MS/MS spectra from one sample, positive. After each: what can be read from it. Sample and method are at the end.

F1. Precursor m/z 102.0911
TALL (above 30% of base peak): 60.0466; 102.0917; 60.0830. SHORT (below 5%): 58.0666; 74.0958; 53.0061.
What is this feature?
Tentative composition C5H12NO+. tR 8.9 min.

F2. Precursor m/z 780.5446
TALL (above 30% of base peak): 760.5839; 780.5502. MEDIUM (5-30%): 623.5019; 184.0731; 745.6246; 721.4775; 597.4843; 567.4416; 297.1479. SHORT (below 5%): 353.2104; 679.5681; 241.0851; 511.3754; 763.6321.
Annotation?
The ion is C42H80NNaO8P+. tR 9.7 min.

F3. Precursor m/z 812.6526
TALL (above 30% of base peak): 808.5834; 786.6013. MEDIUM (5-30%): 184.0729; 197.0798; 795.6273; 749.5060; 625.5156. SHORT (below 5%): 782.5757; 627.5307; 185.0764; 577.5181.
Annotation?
Tentative composition C47H91NO7P+. Some main peaks are unassigned, so the spectrum may be mixed. tR 9.6 min.

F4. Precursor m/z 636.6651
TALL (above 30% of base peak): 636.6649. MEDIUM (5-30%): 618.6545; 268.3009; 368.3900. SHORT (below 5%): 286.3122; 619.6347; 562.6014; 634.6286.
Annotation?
Tentatively N-[(2S,3R)-3-hydroxyoctadecan-2-yl]tetracosanamide, CCCCCCCCCCCCCCCCCCCCCCCC(=O)NC(C)C(O)CCCCCCCCCCCCCCC or a related isomer (C42H85NO2, [M+H]+). Estimated probability 0.53. tR 9.4 min.
Chance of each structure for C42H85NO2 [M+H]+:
- N-[(2S,3R)-3-hydroxyoctadecan-2-yl]tetracosanamide, CCCCCCCCCCCCCCCCCCCCCCCC(=O)NC(C)C(O)CCCCCCCCCCCCCCC: 53%
- N-(1-hydroxyoctadecan-2-yl)tetracosanamide, CCCCCCCCCCCCCCCCCCCCCCCC(=O)NC(CO)CCCCCCCCCCCCCCCC: 5%
- other: 42%
Assigned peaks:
- m/z 268.3009 C18H38N+
- m/z 286.3122 C18H40NO+
- m/z 368.3900 C24H50NO+
- m/z 618.6545 C42H84NO+
- m/z 636.6649 C42H86NO2+ precursor

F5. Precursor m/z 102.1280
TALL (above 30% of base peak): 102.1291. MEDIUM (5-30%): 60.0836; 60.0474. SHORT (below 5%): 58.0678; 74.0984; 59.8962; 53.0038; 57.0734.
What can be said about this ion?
Tentative composition C6H16N+. tR 9.7 min.

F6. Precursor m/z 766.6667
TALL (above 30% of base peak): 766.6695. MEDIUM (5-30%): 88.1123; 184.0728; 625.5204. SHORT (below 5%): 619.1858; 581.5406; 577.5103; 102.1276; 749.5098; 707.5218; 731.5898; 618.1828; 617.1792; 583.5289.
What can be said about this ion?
Small ions: 102.1276 C6H16N+, 88.1123 C5H14N+. No formula scored well. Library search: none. tR 9.2 min.

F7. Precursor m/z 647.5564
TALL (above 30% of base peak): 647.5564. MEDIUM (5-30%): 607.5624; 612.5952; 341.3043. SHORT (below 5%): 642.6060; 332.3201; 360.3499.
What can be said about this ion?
Tentative composition C39H76NaO5+. tR 8.9 min.
Assigned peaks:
- m/z 341.3043 C21H41O3+
- m/z 647.5564 C39H76NaO5+ precursor

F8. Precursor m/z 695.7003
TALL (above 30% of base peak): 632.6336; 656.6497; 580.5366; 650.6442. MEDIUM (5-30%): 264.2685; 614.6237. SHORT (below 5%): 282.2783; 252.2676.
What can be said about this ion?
Tentative composition C44H91N2O3+. Estimated probability 0.69. tR 9.0 min.
Assigned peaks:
- m/z 264.2685 C18H34N+
- m/z 614.6237 C42H80NO+
- m/z 632.6336 C42H82NO2+
- m/z 650.6442 C42H84NO3+

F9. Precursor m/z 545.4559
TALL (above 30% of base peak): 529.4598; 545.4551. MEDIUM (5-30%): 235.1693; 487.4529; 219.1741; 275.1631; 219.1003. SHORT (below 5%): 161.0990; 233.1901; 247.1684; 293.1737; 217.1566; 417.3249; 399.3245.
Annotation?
Tentative composition C35H61O4+. tR 9.0 min.

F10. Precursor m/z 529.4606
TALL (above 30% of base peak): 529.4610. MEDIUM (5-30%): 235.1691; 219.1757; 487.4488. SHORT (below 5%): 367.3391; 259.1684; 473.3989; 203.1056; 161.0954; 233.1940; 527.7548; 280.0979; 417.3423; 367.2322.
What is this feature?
Tentative composition C35H61O3+. Estimated probability 0.66. tR 9.0 min.
Chance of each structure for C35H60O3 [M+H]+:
- CCCCCCCCCCCCCCCCCCOC(=O)C=Cc1cc(C(C)(C)C)c(O)c(C(C)(C)C)c1: 12%
- other: 88%
Assigned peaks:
- m/z 161.0954 C11H13O+
- m/z 203.1056 C13H15O2+
- m/z 219.1757 C15H23O+
- m/z 235.1691 C15H23O2+
- m/z 259.1684 C17H23O2+
- m/z 473.3989 C31H53O3+
- m/z 487.4488 C33H59O2+
- m/z 529.4610 C35H61O3+ precursor

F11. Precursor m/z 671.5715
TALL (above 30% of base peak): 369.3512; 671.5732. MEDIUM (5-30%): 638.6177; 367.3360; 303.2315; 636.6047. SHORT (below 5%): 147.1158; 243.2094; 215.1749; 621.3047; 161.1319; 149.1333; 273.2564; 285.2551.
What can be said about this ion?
Likely the lipid CE 20:5 (C47H74O2, [M+H]+). Estimated probability 0.73. tR 9.3 min.
Assigned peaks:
- m/z 243.2094 C18H27+
- m/z 303.2315 C20H31O2+
- m/z 367.3360 C27H43+
- m/z 369.3512 C27H45+
- m/z 671.5732 C47H75O2+ precursor

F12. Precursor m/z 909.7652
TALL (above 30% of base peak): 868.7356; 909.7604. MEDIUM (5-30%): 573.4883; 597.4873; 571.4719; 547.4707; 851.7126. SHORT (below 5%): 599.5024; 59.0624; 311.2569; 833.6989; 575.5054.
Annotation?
Tentative composition C57H101N2O6+. Another ion of the same compound would help confirm this. Estimated probability 0.77. tR 9.9 min.
Assigned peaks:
- m/z 851.7126 C55H95O6+
- m/z 868.7356 C55H98NO6+
- m/z 909.7604 C57H101N2O6+ precursor

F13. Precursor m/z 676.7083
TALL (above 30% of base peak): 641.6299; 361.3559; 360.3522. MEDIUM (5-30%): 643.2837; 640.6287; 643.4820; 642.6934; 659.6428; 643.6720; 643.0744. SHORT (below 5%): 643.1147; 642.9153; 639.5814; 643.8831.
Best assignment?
Reads as inorganic or metal-containing ion. Estimated probability 0.80. tR 9.3 min.

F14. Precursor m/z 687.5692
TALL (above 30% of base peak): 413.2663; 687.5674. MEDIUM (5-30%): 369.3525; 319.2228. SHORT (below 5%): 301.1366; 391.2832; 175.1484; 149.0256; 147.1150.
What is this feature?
Tentative composition C45H76NaO3+. Another ion of the same compound would help confirm this. tR 9.6 min.

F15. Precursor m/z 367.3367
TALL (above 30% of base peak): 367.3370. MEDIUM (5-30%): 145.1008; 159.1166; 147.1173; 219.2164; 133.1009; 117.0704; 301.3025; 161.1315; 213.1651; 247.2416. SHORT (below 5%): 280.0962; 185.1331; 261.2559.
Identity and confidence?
Tentative composition C27H43+. Estimated probability 0.86. tR 9.3 min.
Assigned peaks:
- m/z 117.0704 C9H9+
- m/z 133.1009 C10H13+
- m/z 145.1008 C11H13+
- m/z 147.1173 C11H15+
- m/z 159.1166 C12H15+
- m/z 161.1315 C12H17+
- m/z 185.1331 C14H17+
- m/z 213.1651 C16H21+
- m/z 247.2416 C18H31+
- m/z 367.3370 C27H43+ precursor

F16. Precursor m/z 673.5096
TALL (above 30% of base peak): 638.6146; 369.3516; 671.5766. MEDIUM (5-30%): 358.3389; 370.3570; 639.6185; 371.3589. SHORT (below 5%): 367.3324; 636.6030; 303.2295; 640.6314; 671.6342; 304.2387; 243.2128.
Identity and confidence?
Reads as inorganic or metal-containing ion. This scan alone may not settle the call. Estimated probability 0.78. tR 9.3 min.

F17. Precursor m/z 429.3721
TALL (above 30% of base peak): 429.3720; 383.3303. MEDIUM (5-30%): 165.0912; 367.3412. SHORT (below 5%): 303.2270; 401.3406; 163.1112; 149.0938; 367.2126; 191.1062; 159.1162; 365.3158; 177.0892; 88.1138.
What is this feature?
The ion is C29H49O2+. This scan alone may not settle the call. Estimated probability 0.96. tR 9.8 min.
Assigned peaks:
- m/z 163.1112 C11H15O+
- m/z 165.0912 C10H13O2+
- m/z 383.3303 C27H43O+
- m/z 401.3406 C27H45O2+
- m/z 429.3720 C29H49O2+ precursor

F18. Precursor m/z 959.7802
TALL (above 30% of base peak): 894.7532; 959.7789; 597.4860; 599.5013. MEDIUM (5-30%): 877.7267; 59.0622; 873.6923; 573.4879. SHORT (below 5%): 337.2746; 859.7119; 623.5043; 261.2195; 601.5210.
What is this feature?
Tentative composition C61H103N2O6+. Another ion of the same compound would help confirm this. Estimated probability 0.80. tR 9.9 min.
Assigned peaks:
- m/z 873.6923 C57H93O6+
- m/z 877.7267 C57H97O6+
- m/z 894.7532 C57H100NO6+
- m/z 959.7789 C61H103N2O6+ precursor

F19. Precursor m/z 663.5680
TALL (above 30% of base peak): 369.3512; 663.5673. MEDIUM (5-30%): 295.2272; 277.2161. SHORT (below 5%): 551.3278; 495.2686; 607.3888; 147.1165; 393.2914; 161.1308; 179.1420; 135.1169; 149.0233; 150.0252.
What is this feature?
C45H75O3+; most likely C45H74O3 as [M+H]+. No structure assigned. Likely class: Steroids and steroid derivatives. Estimated probability 0.98. tR 9.5 min.
Chance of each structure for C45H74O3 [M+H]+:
- CCCCCc1oc(CCCCCCC(=O)OC2CCC3(C)C(=CCC4C3CCC3(C)C(C(C)CCCC(C)C)CCC43)C2)c(C)c1C: 14%
- other: 86%
Assigned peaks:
- m/z 277.2161 C18H29O2+
- m/z 295.2272 C18H31O3+
- m/z 369.3512 C27H45+
- m/z 663.5673 C45H75O3+ precursor

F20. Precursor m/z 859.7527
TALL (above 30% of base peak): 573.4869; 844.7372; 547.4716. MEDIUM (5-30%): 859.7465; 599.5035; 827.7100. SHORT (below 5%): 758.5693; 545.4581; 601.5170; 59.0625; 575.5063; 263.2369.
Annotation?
Tentative composition C53H99N2O6+. Another ion of the same compound would help confirm this. Estimated probability 0.59. tR 10.0 min.
Assigned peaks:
- m/z 545.4581 C35H61O4+
- m/z 859.7465 C53H99N2O6+ precursor

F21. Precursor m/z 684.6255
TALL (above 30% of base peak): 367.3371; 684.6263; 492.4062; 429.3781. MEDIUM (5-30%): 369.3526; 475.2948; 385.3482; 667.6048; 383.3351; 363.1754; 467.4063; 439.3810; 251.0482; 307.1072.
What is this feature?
Tentatively the lipid CE 18:1;O (C45H78O3, [M+NH4]+). tR 9.8 min.

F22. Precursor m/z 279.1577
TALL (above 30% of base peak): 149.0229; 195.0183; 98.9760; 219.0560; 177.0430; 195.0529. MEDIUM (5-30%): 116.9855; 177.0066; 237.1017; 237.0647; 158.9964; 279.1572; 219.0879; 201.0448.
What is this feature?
The ion is C16H23O4+. May be an in-source fragment. Some main peaks are unassigned, so the spectrum may be mixed. tR 9.6 min.

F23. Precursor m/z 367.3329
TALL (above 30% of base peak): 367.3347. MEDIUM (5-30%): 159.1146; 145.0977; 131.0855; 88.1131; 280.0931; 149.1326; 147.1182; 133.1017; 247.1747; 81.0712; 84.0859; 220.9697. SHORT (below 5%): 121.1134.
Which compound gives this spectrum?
Small ions: 149.1326 C11H17+, 133.1017 C10H13+, 131.0855 C10H11+, 88.1131 C5H14N+. No formula scored well. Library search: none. tR 9.8 min.

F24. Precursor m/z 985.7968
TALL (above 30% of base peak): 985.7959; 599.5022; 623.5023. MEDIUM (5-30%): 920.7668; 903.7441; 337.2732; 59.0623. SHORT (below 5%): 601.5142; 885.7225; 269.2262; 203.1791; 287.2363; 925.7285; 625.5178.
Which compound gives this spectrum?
Tentative composition C63H105N2O6+. Another ion of the same compound would help confirm this. Estimated probability 0.78. tR 10.0 min.
Assigned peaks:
- m/z 337.2732 C21H37O3+
- m/z 903.7441 C59H99O6+
- m/z 920.7668 C59H102NO6+
- m/z 985.7959 C63H105N2O6+ precursor

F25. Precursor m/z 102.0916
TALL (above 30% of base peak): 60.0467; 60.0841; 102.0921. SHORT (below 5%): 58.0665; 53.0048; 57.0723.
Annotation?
Tentative composition C5H12NO+. tR 9.5 min.

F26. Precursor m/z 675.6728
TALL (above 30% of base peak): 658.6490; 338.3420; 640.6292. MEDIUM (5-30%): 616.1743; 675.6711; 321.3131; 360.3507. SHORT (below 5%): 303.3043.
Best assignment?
Mass differences fit NH3 to 658.6490. Tentative formulas, best first: C44H87N2O2+ (score 0.79, explains 73%); C42H88N2NaO2+ (score 0.08, explains 80%). Under C44H87N2O2+: fragment formulas: 658.6490 C44H84NO2+, 338.3420 C22H44NO+, 303.3043 C22H39+. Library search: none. tR 9.9 min.

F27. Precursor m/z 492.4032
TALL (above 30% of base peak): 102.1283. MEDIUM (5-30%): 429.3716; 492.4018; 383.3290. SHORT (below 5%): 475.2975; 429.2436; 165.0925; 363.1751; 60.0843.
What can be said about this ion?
Tentative formulas, best first: C30H54NO4+ (score 0.66, explains 60%). If right, neutral C30H53NO4, [M+H]+. Under C30H54NO4+: assigned ions: 429.3716 C29H49O2+, 383.3290 C27H43O+, 102.1283 C6H16N+. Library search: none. tR 9.8 min.

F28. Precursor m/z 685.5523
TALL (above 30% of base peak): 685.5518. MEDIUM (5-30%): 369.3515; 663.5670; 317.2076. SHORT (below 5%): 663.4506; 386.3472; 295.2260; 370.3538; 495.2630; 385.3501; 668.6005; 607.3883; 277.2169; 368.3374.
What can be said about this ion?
Tentatively CCCc1oc(CCCCCCCCC(=O)OC2CCC3(C)C(=CCC4C3CCC3(C)C(C(C)CCCC(C)C)CCC43)C2)c(C)c1C or a related isomer (C45H74O3, [M+Na]+). Likely class: Steroids and steroid derivatives. Another ion of the same compound would help confirm this. Estimated probability 0.52. tR 9.5 min.
Assigned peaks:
- m/z 277.2169 C18H29O2+
- m/z 317.2076 C18H30NaO3+
- m/z 685.5518 C45H74NaO3+ precursor

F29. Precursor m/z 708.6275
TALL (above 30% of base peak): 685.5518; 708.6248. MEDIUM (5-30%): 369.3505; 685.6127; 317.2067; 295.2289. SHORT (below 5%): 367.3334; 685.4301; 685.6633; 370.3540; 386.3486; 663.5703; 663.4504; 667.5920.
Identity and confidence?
The ion is C47H82NO3+. This scan alone may not settle the call. Some main peaks are unassigned, so the spectrum may be mixed. tR 9.5 min.

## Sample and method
Organism: Mus musculus
Study design: Mouse dams were fed control, Mediterranean or Western high-fat diets, with or without bisphenol A, before and during pregnancy and lactation. Offspring were weaned onto control diet and their plasma was profiled by untargeted LC-MS at 10 months. The study asks whether prenatal diet affects metabolic programming.
Sample metadata: time: 10 months; treatment: maternal Mediterranean diet plus BPA; material: plasma
Data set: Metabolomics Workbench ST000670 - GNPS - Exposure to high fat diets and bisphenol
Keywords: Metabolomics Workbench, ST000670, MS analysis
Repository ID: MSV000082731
